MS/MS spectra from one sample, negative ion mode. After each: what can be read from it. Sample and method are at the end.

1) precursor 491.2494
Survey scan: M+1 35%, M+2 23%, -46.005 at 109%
59.0138:100[C2H3O2-] 61.9882:43 99.0454:52[C5H7O2-] 260.1029:36
Assignment: Tentative composition C23H39O11-. This ion alone may not settle the call. (p = 0.68). tR 1115 s. Energy setting: 30.

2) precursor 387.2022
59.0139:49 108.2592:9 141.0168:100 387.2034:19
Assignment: Tentative composition C19H31O8-. This scan alone may not settle the call. Much of the strong signal is not assigned to this ion. The spectrum may be mixed. tR 1115 s. Energy setting: 30.

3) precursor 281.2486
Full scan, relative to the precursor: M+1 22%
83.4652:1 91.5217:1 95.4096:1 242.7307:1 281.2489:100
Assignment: Tentative composition C18H33O2-. May be an in-source fragment. tR 1114 s. Energy setting: 30.

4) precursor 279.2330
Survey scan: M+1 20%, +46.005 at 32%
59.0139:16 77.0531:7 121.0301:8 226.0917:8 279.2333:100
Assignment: Tentative composition C18H31O2-. This ion alone may not settle the call. tR 1115 s. Energy setting: 30.

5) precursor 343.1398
59.0139:100[C2H3O2-] 62.9174:28 69.9967:29 182.1309:27 198.7670:27 339.2094:25
Assignment: Tentative composition C16H23O8-. This scan alone may not settle the call. (p = 0.85) The spectrum may be mixed. tR 1115 s. Energy setting: 30.

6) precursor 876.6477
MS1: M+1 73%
242.2790:23 257.2283:30[C19H29-] 301.2168:100[C20H29O2-] 395.3912:70
Assignment: Probably PE 46:5, C51H92NO8P, as [M-H]-. (p = 0.71). tR 1116 s. Energy setting: 30.

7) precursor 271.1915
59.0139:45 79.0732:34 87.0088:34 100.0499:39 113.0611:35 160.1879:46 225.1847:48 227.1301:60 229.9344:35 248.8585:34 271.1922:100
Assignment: Tentative composition C15H27O4-. The spectrum may be mixed. tR 1113 s. Energy setting: 30.

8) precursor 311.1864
59.0139:31[C2H3O2-] 97.0532:28 142.8415:31 223.2074:100[C15H27O- (C2O4 lost)] 267.1983:34 286.8655:30
Assignment: The ion is C17H27O5-. This scan alone may not settle the call. (p = 0.91) The spectrum may be mixed. tR 1114 s. Energy setting: 30.

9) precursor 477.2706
57.0346:27[C3H5O-] 59.0138:100[C2H3O2-] 61.9883:30 97.0659:25[C6H9O-] 113.0611:30[C6H9O2-] 155.8461:20
Assignment: Tentative composition C23H41O10-. This ion alone may not settle the call. (p = 0.55) The spectrum may be mixed. tR 1116 s. Energy setting: 30.

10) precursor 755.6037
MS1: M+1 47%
163.0610:2 283.2644:100[C18H35O2-] 284.2678:5
Assignment: Tentative composition C44H83O9-. This scan alone may not settle the call. (p = 0.70). tR 1114 s. Energy setting: 30.

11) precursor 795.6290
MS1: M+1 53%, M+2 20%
100.9338:7 167.0347:4[C8H7O4-] 220.0738:28[C12H12O4-•] 235.0974:50[C13H15O4-] 729.4549:4 765.5824:95[C52H77O4- (C2H6 lost)] 766.5914:20[C52H78O4-•] 780.6061:79[C53H80O4-•] 780.7791:6 781.6083:16 795.6313:100[precursor]
Assignment: C54H83O4-; most likely C54H84O4 as [M-H]-. No structure assigned. Likely class: Prenol lipids. (p = 0.88). tR 1114 s. Energy setting: 30.
Chance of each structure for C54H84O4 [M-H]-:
  46% ubiquinol-9, COc1c(O)c(C)c(CC=C(C)CCC=C(C)CCC=C(C)CCC=C(C)CCC=C(C)CCC=C(C)CCC=C(C)CCC=C(C)CCC=C(C)C)c(O)c1OC
  54% something else

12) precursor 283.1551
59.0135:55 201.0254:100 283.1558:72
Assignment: Tentative composition C15H23O5-. This scan alone may not settle the call. The spectrum may be mixed. tR 1114 s. Energy setting: 30.

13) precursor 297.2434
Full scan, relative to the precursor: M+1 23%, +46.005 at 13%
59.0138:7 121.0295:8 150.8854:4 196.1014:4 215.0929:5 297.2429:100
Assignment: Tentative composition C18H33O3-. tR 1114 s. Energy setting: 30.

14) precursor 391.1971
51.4922:10 59.0138:100[C2H3O2-] 103.3409:11 107.2229:10 112.2259:10 129.6102:11 134.2961:9 180.6409:10 241.2456:11 274.4639:12
Assignment: Tentative composition C18H31O9-. This scan alone may not settle the call. (p = 0.88) The spectrum may be mixed. tR 1115 s. Energy setting: 30.

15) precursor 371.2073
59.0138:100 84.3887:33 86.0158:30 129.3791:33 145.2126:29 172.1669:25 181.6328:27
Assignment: Tentative composition C19H31O7-. Much of the strong signal is not assigned to this ion. The spectrum may be mixed. tR 1116 s. Energy setting: 30.

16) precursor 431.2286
59.0139:100[C2H3O2-] 78.7172:23 84.5729:22 166.1826:23 425.2383:28
Assignment: The ion is C21H35O9-. This scan alone may not settle the call. (p = 0.95) The spectrum may be mixed. tR 1114 s. Energy setting: 30.

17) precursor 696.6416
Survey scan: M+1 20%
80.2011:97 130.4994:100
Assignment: Tentative composition C43H84NO5-. The selected precursor is its M+2 isotope peak. tR 1115 s. Energy setting: 30.

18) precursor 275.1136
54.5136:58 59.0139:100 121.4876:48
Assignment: Tentative composition C12H19O7-. This scan alone may not settle the call. The spectrum may be mixed. tR 1113 s. Energy setting: 30.

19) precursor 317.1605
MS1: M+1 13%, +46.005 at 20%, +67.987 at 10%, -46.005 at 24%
55.9250:12 57.0346:20[C3H5O-] 59.0139:100[C2H3O2-] 86.0661:12 87.0093:22[C3H3O3-] 97.0659:15[C6H9O-] 99.0453:26[C5H7O2-] 191.9840:21 234.9751:18 235.9739:28 257.1433:13 257.8618:11 317.1606:28[precursor]
Assignment: Tentative composition C15H25O7-. (p = 0.84). tR 1114 s. Energy setting: 30.

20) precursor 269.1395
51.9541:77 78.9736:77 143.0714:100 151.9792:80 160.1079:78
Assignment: Tentative composition C14H21O5-. This scan alone may not settle the call. The spectrum may be mixed. tR 1116 s. Energy setting: 30.

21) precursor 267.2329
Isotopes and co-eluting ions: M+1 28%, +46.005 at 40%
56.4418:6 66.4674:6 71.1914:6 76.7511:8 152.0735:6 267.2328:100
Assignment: The ion is C17H31O2-. This scan alone may not settle the call. tR 1114 s. Energy setting: 30.

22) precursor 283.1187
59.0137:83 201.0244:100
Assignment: Tentative composition C14H19O6-. This ion alone may not settle the call. The spectrum may be mixed. tR 1115 s. Energy setting: 30.

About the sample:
Species: Caenorhabditis elegans
Instrument: Thermo Orbitrap ID-X Tribrid
Study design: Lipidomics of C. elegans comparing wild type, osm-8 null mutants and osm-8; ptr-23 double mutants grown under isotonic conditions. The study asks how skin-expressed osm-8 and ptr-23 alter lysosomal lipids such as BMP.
Time: day 1 adult
Method: negative mode lipidomics, C18
Material: whole worms (day 1 adults)
Medium: NGM plates with OP50, 51 mM NaCl
Genotype: osm-8(dr170) mutant
Dataset: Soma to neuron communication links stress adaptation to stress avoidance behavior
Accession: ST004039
